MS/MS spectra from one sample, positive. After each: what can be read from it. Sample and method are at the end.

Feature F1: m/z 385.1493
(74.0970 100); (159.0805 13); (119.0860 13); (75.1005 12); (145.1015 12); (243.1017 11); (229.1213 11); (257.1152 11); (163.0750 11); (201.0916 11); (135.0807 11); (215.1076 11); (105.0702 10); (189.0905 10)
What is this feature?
Tentative composition C18H25O9+. Observed at 250 s.

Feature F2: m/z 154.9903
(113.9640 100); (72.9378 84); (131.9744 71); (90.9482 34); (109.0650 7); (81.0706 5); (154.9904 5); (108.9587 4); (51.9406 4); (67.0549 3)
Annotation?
Likely inorganic or metal-containing ion. (p = 0.80). Observed at 264 s.

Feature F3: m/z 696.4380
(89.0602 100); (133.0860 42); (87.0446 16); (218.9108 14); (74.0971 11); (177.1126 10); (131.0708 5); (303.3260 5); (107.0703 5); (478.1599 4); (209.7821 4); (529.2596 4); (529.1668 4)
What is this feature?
[M+NH4]+ of C30H62O16, probably HO-PEG15-OH, OCCOCCOCCOCCOCCOCCOCCOCCOCCOCCOCCOCCOCCOCCOCCO. Likely class: Organooxygen compounds. (p = 0.87). Observed at 252 s.
Ranked candidates for C30H62O16 [M+NH4]+: HO-PEG15-OH, OCCOCCOCCOCCOCCOCCOCCOCCOCCOCCOCCOCCOCCOCCOCCO: 87%; something else: 13%
Assigned peaks: 87.0446 = C4H7O2+; 89.0602 = C4H9O2+ from *CCOCCO; 107.0703 = C4H11O3+ from *OCCOCCO; 131.0708 = C6H11O3+; 133.0860 = C6H13O3+ from *CCOCCOCCO; 177.1126 = C8H17O4+ from *CCOCCOCCOCCO

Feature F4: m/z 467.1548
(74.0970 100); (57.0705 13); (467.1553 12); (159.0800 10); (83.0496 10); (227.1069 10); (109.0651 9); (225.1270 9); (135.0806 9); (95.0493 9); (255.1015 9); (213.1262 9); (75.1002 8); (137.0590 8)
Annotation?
Fragments with one fitting formula: 135.0806 C9H11O+, 109.0651 C7H9O+, 95.0493 C6H7O+, 83.0496 C5H7O+, 74.0970 C4H12N+. Observed at 256 s.

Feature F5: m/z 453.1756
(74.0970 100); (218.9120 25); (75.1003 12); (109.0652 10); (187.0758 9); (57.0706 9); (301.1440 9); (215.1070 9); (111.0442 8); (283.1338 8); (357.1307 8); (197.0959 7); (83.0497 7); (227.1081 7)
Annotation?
Tentative composition C22H29O10+. A better scan would help confirm this. Much of the strong signal is not assigned to this ion. Observed at 267 s.

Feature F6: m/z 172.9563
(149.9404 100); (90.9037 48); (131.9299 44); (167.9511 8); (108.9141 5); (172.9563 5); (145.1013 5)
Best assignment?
Likely inorganic or metal-containing ion. (p = 0.80). Observed at 269 s.

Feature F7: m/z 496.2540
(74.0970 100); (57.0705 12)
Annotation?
Tentative composition C25H38NO9+. Likely class: Carboxylic acids and derivatives. (p = 0.83). Observed at 279 s.
Assigned peaks: 57.0705 = C4H9+; 74.0970 = C4H12N+

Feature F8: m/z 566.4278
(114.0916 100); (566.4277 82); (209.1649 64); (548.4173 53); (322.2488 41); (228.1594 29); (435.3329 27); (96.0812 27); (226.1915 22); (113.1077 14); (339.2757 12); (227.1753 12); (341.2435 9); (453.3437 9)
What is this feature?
[M+H]+ of C30H55N5O5; best candidate, uncertain: O=C1CCCCCNC(=O)CCCCCNC(=O)CCCCCNC(=O)CCCCCNC(=O)CCCCCN1. (p = 0.58). Observed at 259 s.
Ranked candidates for C30H55N5O5 [M+H]+: O=C1CCCCCNC(=O)CCCCCNC(=O)CCCCCNC(=O)CCCCCNC(=O)CCCCCN1: 58%; something else: 42%
Assigned peaks: 96.0812 = C6H10N+; 113.1077 = C6H13N2+; 114.0916 = C6H12NO+; 209.1649 = C12H21N2O+; 226.1915 = C12H24N3O+; 227.1753 = C12H23N2O2+; 228.1594 = C12H22NO3+; 322.2488 = C18H32N3O2+; 339.2757 = C18H35N4O2+; 341.2435 = C18H33N2O4+; 435.3329 = C24H43N4O3+ (C6H13NO2 lost); 453.3437 = C24H45N4O4+ (C6H11NO lost); 548.4173 = C30H54N5O4+ (H2O lost); 566.4277 = precursor

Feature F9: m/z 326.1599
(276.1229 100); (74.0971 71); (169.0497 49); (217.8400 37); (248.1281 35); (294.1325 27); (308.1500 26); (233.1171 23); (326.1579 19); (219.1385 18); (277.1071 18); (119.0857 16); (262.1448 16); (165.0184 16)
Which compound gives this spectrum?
C16H24NO6+; most likely C16H23NO6 as [M+H]+. No structure assigned. (p = 0.76). Observed at 264 s.
Assigned peaks: 74.0971 = C4H12N+; 119.0857 = C9H11+; 165.0184 = C8H5O4+ (C8H19NO2 lost); 169.0497 = C8H9O4+ (C8H15NO2 lost); 219.1385 = C14H19O2+ (C2H5NO4 lost); 233.1171 = C14H17O3+ (C2H7NO3 lost); 248.1281 = C14H18NO3+ (C2H6O3 lost); 262.1448 = C15H20NO3+ (CH2O2 + H2O lost); 276.1229 = C15H18NO4+ (CH6O2 lost); 277.1071 = C15H17O5+ (CH7NO lost); 308.1500 = C16H22NO5+ (H2O lost); 326.1579 = precursor

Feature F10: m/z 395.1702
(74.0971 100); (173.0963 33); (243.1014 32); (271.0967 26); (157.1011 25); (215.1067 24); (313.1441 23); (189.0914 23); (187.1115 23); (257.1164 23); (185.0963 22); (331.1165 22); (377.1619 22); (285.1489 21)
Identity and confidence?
C20H27O8+; most likely C20H26O8 as [M+H]+. No structure assigned. (p = 0.95). Observed at 260 s.
Ranked candidates for C20H26O8 [M+H]+: Glaucarubolone, CC1=CC(=O)C(O)C2(C)C1CC1OC(=O)C(O)C3C(C)C(O)C4(O)OCC13C42: 10%; something else: 90%
Assigned peaks: 157.1011 = C12H13+; 173.0963 = C12H13O+; 185.0963 = C13H13O+; 187.1115 = C13H15O+; 189.0914 = C12H13O2+; 215.1067 = C14H15O2+ (C6H12O6 lost); 243.1014 = C15H15O3+ (C5H12O5 lost); 285.1489 = C18H21O3+ (C2H6O5 lost); 313.1441 = C19H21O4+ (CH6O4 lost)

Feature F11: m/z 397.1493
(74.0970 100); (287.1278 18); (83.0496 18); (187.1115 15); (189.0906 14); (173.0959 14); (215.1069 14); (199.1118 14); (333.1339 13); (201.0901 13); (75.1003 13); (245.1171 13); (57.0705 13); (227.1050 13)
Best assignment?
C19H25O9+; most likely C19H24O9 as [M+H]+. No structure assigned. (p = 0.89). Observed at 278 s.
Assigned peaks: 57.0705 = C4H9+; 83.0496 = C5H7O+; 173.0959 = C12H13O+; 187.1115 = C13H15O+; 189.0906 = C12H13O2+; 199.1118 = C14H15O+ (C5H10O8 lost); 215.1069 = C14H15O2+ (C5H10O7 lost); 245.1171 = C15H17O3+ (C4H8O6 lost); 287.1278 = C17H19O4+ (C2H6O5 lost); 333.1339 = C18H21O6+ (CH2O2 + H2O lost)

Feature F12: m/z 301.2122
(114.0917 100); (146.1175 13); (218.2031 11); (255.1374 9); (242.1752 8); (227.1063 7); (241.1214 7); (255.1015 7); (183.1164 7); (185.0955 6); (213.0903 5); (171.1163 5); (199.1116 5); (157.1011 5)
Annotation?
C15H29N2O4+; most likely C15H28N2O4 as [M+H]+. No structure assigned. (p = 0.71). Observed at 255 s.
Assigned peaks: 114.0917 = C6H12NO+ (C9H17NO3 lost); 146.1175 = C7H16NO2+ (C8H13NO2 lost); 157.1011 = C12H13+ (C3H16N2O4 lost); 171.1163 = C13H15+ (C2H14N2O4 lost); 183.1164 = C14H15+ (CH14N2O4 lost); 242.1752 = C13H24NO3+ (C2H5NO lost)

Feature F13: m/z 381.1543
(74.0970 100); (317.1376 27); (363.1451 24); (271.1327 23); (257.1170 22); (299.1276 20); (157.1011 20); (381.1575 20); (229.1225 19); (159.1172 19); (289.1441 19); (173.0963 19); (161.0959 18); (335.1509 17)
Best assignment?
C19H25O8+; most likely C19H24O8 as [M+H]+. No structure assigned. (p = 0.96). Observed at 276 s.
Assigned peaks: 157.1011 = C12H13+; 159.1172 = C12H15+; 161.0959 = C11H13O+; 173.0963 = C12H13O+; 229.1225 = C15H17O2+ (C4H8O6 lost); 257.1170 = C16H17O3+ (C3H8O5 lost); 271.1327 = C17H19O3+ (C2H6O5 lost); 289.1441 = C17H21O4+ (C2H4O4 lost); 299.1276 = C18H19O4+ (CH6O4 lost); 363.1451 = C19H23O7+ (H2O lost); 381.1575 = precursor

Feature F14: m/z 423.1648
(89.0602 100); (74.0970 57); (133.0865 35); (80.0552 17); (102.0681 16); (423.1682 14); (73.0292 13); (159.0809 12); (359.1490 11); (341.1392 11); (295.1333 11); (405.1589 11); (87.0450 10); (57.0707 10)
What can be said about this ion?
Tentative composition C21H27O9+. (p = 0.65). Observed at 272 s.
Assigned peaks: 57.0707 = C4H9+; 73.0292 = C3H5O2+; 87.0450 = C4H7O2+; 89.0602 = C4H9O2+; 133.0865 = C6H13O3+; 159.0809 = C11H11O+; 295.1333 = C19H19O3+ (C2H8O6 lost); 341.1392 = C20H21O5+ (CH6O4 lost); 359.1490 = C20H23O6+ (CH2O2 + H2O lost); 423.1682 = precursor

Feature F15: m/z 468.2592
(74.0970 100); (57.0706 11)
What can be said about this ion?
Fragments with one fitting formula: 74.0970 C4H12N+. Formula candidates: C24H38NO8+ 0.54. Observed at 271 s.

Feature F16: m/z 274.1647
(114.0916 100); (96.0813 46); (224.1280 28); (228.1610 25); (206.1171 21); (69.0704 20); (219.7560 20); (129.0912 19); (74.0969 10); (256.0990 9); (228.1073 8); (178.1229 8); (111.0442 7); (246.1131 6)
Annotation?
[M+H]+ of C13H23NO5; best candidate, uncertain: 6-[(6-methoxy-6-oxohexyl)amino]-6-oxohexanoic acid, COC(=O)CCCCCNC(=O)CCCCC(=O)O. (p = 0.63). Observed at 254 s.
Ranked candidates for C13H23NO5 [M+H]+: 6-[(6-methoxy-6-oxohexyl)amino]-6-oxohexanoic acid, COC(=O)CCCCCNC(=O)CCCCC(=O)O: 63%; something else: 37%
Assigned peaks: 69.0704 = C5H9+; 74.0969 = C4H12N+; 96.0813 = C6H10N+ (C7H14O5 lost); 111.0442 = C6H7O2+ (C7H17NO3 lost); 114.0916 = C6H12NO+ (C7H12O4 lost); 129.0912 = C7H13O2+ (C6H11NO3 lost); 178.1229 = C11H16NO+ (C2H8O4 lost); 206.1171 = C12H16NO2+ (CH8O3 lost); 224.1280 = C12H18NO3+ (CH6O2 lost)

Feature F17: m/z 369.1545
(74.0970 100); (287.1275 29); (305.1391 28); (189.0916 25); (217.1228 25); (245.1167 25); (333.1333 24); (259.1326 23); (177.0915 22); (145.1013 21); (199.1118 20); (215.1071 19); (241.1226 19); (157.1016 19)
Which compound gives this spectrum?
C18H25O8+; most likely C18H24O8 as [M+H]+. No structure assigned. (p = 0.85). Observed at 257 s.
Assigned peaks: 145.1013 = C11H13+; 157.1016 = C12H13+; 177.0915 = C11H13O2+ (C7H12O6 lost); 189.0916 = C12H13O2+ (C6H12O6 lost); 199.1118 = C14H15O+ (C4H10O7 lost); 215.1071 = C14H15O2+ (C4H10O6 lost); 217.1228 = C14H17O2+ (C4H8O6 lost); 241.1226 = C16H17O2+ (C2H8O6 lost); 259.1326 = C16H19O3+ (C2H6O5 lost); 287.1275 = C17H19O4+ (CH6O4 lost); 305.1391 = C17H21O5+ (CH2O2 + H2O lost); 333.1333 = C18H21O6+ (2 H2O lost)

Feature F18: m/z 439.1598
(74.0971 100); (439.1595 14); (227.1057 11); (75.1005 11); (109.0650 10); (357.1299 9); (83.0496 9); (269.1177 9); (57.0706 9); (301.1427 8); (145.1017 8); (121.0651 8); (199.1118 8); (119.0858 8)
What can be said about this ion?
Tentative composition C21H27O10+. A better scan would help confirm this. Much of the strong signal is not assigned to this ion. Observed at 274 s.

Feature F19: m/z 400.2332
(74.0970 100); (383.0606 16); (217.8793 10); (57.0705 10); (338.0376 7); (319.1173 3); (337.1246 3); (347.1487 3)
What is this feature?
Tentative composition C20H34NO7+. This ion alone may not settle the call. (p = 0.79). Observed at 264 s.
Assigned peaks: 57.0705 = C4H9+; 74.0970 = C4H12N+

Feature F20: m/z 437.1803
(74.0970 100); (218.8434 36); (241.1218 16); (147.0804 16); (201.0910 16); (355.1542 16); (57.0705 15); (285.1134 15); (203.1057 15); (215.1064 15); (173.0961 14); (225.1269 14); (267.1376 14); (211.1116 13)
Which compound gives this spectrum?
C22H29O9+; most likely C22H28O9 as [M+H]+. No structure assigned. A better scan would help confirm this. (p = 0.78). Observed at 276 s.
Assigned peaks: 57.0705 = C4H9+; 147.0804 = C10H11O+; 173.0961 = C12H13O+; 201.0910 = C13H13O2+; 211.1116 = C15H15O+; 215.1064 = C14H15O2+; 225.1269 = C16H17O+; 267.1376 = C18H19O2+ (C4H10O7 lost); 285.1134 = C17H17O4+ (C5H12O5 lost); 355.1542 = C21H23O5+ (CH6O4 lost)

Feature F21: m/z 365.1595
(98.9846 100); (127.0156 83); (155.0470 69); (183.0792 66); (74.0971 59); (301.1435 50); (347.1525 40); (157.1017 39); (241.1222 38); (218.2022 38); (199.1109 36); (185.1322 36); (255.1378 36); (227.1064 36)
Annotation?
C19H25O7+; most likely C19H24O7 as [M+H]+. No structure assigned. A better scan would help confirm this. (p = 0.79). Observed at 267 s.
Assigned peaks: 157.1017 = C12H13+; 185.1322 = C14H17+ (C5H8O7 lost); 227.1064 = C15H15O2+ (C4H10O5 lost); 241.1222 = C16H17O2+ (C3H8O5 lost); 255.1378 = C17H19O2+ (C2H6O5 lost); 301.1435 = C18H21O4+ (CH2O2 + H2O lost)

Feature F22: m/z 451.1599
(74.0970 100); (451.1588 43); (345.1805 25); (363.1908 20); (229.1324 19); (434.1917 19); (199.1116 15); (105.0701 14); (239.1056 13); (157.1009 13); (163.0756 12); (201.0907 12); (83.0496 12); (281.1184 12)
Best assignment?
Tentative composition C22H27O10+. Observed at 261 s.

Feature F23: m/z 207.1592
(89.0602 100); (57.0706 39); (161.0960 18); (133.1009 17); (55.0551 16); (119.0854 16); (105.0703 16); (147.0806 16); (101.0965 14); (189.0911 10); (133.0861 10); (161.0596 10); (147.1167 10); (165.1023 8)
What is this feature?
Likely Triethylene glycol monobutyl ether, CCCCOCCOCCOCCO or a close isomer (C10H22O4, [M+H]+). (p = 0.74). Observed at 265 s.
Ranked candidates for C10H22O4 [M+H]+: Triethylene glycol monobutyl ether, CCCCOCCOCCOCCO: 49%; something else: 51%
Assigned peaks: 55.0551 = C4H7+ (C6H16O4 lost); 57.0706 = C4H9+ (C6H14O4 lost); 89.0602 = C4H9O2+ (C6H14O2 lost); 101.0965 = C6H13O+ (C4H10O3 lost); 105.0703 = C8H9+ (C2H14O4 lost); 119.0854 = C9H11+ (CH12O4 lost); 133.0861 = C6H13O3+ (C4H10O lost)

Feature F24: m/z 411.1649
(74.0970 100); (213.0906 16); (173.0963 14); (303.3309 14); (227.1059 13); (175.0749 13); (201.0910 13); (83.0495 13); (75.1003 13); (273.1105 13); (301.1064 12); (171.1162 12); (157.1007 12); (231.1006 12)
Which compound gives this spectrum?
C20H27O9+; most likely C20H26O9 as [M+H]+. No structure assigned. A better scan would help confirm this. (p = 0.92). Observed at 260 s.
Ranked candidates for C20H26O9 [M+H]+: Bruceine D, CC1=CC(=O)C(O)C2(C)C1CC1OC(=O)C(O)C3(O)C4(C)OCC13C2C(O)C4O: 16%; 13,21-dihydroeurycomanone, CC1=CC(=O)C(O)C2(C)C1CC1OC(=O)C(O)C3(O)C(C)C(O)C4(O)OCC13C42: 5%; something else: 79%
Assigned peaks: 83.0495 = C5H7O+; 157.1007 = C12H13+; 171.1162 = C13H15+; 173.0963 = C12H13O+; 175.0749 = C11H11O2+; 201.0910 = C13H13O2+; 213.0906 = C14H13O2+ (C6H14O7 lost)

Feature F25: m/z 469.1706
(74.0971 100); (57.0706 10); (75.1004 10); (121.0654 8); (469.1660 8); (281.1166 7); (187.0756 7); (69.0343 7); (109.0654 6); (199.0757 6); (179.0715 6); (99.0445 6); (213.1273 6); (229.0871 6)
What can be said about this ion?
Fragments with one fitting formula: 121.0654 C8H9O+, 109.0654 C7H9O+, 99.0445 C5H7O2+. Observed at 256 s.

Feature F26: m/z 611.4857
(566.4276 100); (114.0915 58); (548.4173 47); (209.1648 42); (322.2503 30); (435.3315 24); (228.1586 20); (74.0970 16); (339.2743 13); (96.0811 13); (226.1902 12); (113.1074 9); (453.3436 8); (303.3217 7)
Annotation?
Fragments with one fitting formula: 114.0915 C6H12NO+, 113.1074 C6H13N2+, 96.0811 C6H10N+, 74.0970 C4H12N+. Observed at 259 s.

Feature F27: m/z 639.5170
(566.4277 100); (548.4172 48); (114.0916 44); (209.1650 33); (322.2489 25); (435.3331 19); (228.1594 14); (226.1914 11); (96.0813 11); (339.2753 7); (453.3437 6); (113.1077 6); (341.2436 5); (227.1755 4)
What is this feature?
Fragments with one fitting formula: 114.0916 C6H12NO+, 113.1077 C6H13N2+, 96.0813 C6H10N+. Observed at 259 s.

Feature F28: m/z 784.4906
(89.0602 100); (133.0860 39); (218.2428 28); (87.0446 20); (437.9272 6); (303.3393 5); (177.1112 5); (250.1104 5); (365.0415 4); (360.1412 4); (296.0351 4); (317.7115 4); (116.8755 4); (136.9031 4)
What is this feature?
[M+NH4]+ of C34H70O18, probably HO-PEG17-OH, OCCOCCOCCOCCOCCOCCOCCOCCOCCOCCOCCOCCOCCOCCOCCOCCOCCO. Likely class: Organooxygen compounds. (p = 0.83). Observed at 266 s.
Ranked candidates for C34H70O18 [M+NH4]+: HO-PEG17-OH, OCCOCCOCCOCCOCCOCCOCCOCCOCCOCCOCCOCCOCCOCCOCCOCCOCCO: 83%; something else: 17%
Assigned peaks: 87.0446 = C4H7O2+; 89.0602 = C4H9O2+ from *CCOCCO; 133.0860 = C6H13O3+ from *CCOCCOCCO

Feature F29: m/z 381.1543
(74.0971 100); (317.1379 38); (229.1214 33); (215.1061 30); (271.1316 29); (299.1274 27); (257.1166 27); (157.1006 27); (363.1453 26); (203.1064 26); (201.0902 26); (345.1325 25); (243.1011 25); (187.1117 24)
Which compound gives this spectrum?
C19H25O8+; most likely C19H24O8 as [M+H]+. No structure assigned. (p = 0.94). Observed at 252 s.
Assigned peaks: 157.1006 = C12H13+; 187.1117 = C13H15O+ (C6H10O7 lost); 203.1064 = C13H15O2+ (C6H10O6 lost); 363.1453 = C19H23O7+ (H2O lost)

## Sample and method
Source given for the study: environmental samples
MS platform: Q Exactive
Study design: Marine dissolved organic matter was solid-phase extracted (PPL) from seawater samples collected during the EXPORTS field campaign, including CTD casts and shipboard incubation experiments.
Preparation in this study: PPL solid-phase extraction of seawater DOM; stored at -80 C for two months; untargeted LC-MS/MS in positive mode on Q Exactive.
Method: LC-MS/MS positive mode, Q Exactive
Setting: CTD cast seawater
Material: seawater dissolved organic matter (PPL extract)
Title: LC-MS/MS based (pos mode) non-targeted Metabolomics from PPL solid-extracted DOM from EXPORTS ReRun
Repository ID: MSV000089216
